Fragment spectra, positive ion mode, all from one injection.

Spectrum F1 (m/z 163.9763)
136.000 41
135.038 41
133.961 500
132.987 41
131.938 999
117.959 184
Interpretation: Likely inorganic or metal-containing ion. Elutes at 16.8 min.

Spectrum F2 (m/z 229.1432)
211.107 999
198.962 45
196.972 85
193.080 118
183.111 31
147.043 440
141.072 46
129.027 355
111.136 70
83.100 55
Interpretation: Tentative composition C12H21O4+. This scan alone may not settle the call. Some main peaks are unassigned, so the spectrum may be mixed. Elutes at 16.8 min.

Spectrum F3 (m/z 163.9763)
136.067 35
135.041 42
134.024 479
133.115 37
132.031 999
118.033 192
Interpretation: Likely inorganic or metal-containing ion. This scan alone may not settle the call. Elutes at 16.8 min.

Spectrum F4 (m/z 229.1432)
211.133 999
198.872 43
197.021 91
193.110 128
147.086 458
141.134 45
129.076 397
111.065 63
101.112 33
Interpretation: Tentative composition C12H21O4+. This scan alone may not settle the call. Elutes at 16.8 min.
Peak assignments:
- 211.133: C12H19O3+

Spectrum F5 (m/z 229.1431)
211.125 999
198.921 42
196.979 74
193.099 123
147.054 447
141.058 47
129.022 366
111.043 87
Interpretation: Tentative composition C12H21O4+. This scan alone may not settle the call. Some main peaks are unassigned, so the spectrum may be mixed. Elutes at 16.8 min.

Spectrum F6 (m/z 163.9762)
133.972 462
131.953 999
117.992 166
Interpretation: Likely inorganic or metal-containing ion. This scan alone may not settle the call. Elutes at 16.8 min.

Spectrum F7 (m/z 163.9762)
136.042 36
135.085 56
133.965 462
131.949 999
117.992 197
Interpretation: Likely inorganic or metal-containing ion. This scan alone may not settle the call. Elutes at 16.8 min.

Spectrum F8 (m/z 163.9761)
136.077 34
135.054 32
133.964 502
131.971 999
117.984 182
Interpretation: Likely inorganic or metal-containing ion. This scan alone may not settle the call. Elutes at 16.8 min.

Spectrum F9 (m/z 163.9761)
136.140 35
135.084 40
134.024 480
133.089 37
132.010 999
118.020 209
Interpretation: Likely inorganic or metal-containing ion. This scan alone may not settle the call. Elutes at 16.9 min.

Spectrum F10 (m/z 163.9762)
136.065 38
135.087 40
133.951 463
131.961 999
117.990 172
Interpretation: Likely inorganic or metal-containing ion. This scan alone may not settle the call. Elutes at 16.9 min.

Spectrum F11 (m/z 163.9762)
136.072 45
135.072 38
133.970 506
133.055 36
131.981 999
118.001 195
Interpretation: Likely inorganic or metal-containing ion. This scan alone may not settle the call. Elutes at 16.9 min.

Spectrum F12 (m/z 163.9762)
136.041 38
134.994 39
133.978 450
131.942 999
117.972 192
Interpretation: Likely inorganic or metal-containing ion. This scan alone may not settle the call. Elutes at 16.9 min.

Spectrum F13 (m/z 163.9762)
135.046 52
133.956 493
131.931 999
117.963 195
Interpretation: Likely inorganic or metal-containing ion. This scan alone may not settle the call. Elutes at 16.9 min.

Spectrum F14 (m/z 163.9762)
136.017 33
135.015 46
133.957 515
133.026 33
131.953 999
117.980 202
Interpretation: Likely inorganic or metal-containing ion. This scan alone may not settle the call. Elutes at 16.9 min.

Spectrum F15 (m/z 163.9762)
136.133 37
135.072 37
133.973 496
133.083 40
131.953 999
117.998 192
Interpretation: Likely inorganic or metal-containing ion. This scan alone may not settle the call. Elutes at 17.0 min.

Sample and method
Species: Homo sapiens
Mass spectrometer: LTQ Orbitrap Velos (Thermo Scientific)
Material: maternal plasma
Project: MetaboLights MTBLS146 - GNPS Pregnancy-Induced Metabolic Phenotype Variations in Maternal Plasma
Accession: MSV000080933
